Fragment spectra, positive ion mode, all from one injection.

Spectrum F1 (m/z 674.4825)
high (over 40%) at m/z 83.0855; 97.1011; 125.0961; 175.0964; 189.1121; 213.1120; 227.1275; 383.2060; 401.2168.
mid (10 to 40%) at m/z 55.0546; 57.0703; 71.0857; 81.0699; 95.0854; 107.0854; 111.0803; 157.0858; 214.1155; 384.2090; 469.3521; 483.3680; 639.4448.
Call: Fragment formulas: 401.2168 C20H33O8+, 227.1275 C12H19O4+, 213.1120 C11H17O4+, 83.0855 C6H11+. Tentative composition C36H68NO10+. Elutes at 5.7 min.

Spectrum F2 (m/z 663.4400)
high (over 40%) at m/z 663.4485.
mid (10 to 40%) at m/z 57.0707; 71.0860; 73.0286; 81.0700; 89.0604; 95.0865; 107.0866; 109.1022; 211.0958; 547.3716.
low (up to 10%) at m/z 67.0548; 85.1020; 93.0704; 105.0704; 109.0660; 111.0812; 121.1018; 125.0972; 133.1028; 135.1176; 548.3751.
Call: Low-mass fragments fit 95.0865 C7H11+, 81.0700 C6H9+, 73.0286 C3H5O2+. Elutes at 5.8 min.

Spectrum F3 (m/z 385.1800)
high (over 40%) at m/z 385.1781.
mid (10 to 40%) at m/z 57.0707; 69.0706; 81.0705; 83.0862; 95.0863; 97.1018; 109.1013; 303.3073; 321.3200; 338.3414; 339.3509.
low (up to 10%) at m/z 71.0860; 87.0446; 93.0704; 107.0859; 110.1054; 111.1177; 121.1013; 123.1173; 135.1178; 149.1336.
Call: Low-mass fragments fit 109.1013 C8H13+, 83.0862 C6H11+, 57.0707 C4H9+. Elutes at 5.8 min.

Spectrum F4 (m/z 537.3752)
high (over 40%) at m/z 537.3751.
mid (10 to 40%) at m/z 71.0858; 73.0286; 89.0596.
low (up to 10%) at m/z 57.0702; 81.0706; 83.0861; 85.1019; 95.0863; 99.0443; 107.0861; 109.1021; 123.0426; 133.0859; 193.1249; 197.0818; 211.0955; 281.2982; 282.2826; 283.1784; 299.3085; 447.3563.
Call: Tentative composition C29H54NaO7+. Elutes at 5.8 min.

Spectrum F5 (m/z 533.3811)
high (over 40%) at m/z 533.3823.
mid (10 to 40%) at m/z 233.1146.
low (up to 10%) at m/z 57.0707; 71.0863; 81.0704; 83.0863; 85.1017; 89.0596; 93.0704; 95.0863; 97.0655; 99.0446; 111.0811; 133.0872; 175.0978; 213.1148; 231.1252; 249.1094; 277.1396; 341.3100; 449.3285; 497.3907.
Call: Tentative composition C30H54NaO6+. Another ion of the same compound would help confirm this. Elutes at 5.8 min.

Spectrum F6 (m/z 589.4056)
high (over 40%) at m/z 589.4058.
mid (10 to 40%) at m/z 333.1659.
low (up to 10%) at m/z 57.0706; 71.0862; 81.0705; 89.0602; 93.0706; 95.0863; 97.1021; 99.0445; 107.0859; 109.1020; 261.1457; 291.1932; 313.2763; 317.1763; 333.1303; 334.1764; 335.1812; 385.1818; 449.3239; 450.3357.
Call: Tentative composition C33H58NaO7+. This scan alone may not settle the call. Elutes at 5.8 min.

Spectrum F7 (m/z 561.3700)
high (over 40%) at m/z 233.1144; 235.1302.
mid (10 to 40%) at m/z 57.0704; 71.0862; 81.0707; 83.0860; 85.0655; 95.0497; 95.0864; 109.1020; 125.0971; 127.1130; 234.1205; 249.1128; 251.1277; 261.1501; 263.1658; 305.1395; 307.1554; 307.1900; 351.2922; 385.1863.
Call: Low-mass fragments fit 95.0864 C7H11+, 95.0497 C6H7O+, 81.0707 C6H9+. Elutes at 5.8 min.

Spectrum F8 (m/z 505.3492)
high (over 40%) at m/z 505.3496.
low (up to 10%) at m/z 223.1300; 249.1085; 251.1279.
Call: Tentative composition C28H50NaO6+. Elutes at 5.8 min.

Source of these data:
Species: Homo sapiens
Instrument: Q Exactive
Preparation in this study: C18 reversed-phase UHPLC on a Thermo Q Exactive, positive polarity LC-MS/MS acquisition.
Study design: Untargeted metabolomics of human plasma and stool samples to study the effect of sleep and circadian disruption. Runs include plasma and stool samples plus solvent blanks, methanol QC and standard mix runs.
Method: C18 RP-UHPLC, positive mode, Q Exactive
Material: feces
Data set: ONR HumanStudy
